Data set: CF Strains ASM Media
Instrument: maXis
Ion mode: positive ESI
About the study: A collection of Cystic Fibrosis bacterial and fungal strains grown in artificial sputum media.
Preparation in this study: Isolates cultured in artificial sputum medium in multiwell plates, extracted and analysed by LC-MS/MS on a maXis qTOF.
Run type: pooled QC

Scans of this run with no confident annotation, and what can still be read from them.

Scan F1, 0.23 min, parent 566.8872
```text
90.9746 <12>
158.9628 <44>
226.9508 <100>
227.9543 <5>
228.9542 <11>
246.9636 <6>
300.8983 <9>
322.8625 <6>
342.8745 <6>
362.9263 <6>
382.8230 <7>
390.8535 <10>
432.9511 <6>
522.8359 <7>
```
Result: Reads as inorganic or metal-containing ion.

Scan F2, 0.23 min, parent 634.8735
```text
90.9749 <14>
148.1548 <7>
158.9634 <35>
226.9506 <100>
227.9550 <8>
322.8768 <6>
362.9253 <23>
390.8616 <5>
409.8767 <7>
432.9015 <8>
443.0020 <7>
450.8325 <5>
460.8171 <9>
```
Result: Reads as inorganic or metal-containing ion.

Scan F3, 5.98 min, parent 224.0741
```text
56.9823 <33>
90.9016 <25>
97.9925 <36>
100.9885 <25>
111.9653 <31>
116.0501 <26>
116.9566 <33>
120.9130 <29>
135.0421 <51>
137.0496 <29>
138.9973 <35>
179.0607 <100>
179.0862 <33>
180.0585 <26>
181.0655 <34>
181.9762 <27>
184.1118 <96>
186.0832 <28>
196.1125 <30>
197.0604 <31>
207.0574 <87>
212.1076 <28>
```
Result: Fragments with one fitting formula: 116.0501 C8H6N+. No formula scored well. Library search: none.

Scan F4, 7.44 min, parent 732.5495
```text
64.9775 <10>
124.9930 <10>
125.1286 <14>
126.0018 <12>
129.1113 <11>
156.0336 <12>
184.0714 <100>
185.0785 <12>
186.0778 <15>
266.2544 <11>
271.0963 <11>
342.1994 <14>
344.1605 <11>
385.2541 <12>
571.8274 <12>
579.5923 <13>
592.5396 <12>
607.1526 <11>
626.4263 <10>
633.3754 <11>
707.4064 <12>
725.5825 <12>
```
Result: Ion formula C40H79NO8P+; adduct and structure open. This scan alone may not settle the call.

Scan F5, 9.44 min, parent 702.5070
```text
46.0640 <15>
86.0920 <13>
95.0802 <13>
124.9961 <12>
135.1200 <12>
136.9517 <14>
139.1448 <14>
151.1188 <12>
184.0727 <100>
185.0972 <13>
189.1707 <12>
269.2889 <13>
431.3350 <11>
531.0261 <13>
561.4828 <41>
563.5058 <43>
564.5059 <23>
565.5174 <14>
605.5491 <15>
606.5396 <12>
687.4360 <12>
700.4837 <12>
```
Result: Ion formula probably C38H73NO8P+. Class: Glycerophospholipids.
Peak assignments: 46.0640 C2H8N+ | 184.0727 C5H15NO4P+ | 185.0972 C13H13O+ | 563.5058 C36H67O4+ | 565.5174 C36H69O4+

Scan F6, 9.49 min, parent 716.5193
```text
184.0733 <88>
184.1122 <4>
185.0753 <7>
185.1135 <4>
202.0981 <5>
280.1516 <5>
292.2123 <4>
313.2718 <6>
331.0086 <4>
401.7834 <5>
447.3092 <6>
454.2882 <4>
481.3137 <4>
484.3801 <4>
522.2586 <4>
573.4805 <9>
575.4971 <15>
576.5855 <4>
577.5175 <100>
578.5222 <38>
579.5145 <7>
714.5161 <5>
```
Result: Ion formula probably C39H75NO8P+. Class: Glycerophospholipids.
Peak assignments: 184.0733 C5H15NO4P+ | 184.1122 C13H14N+ | 313.2718 C19H37O3+ | 577.5175 C37H69O4+
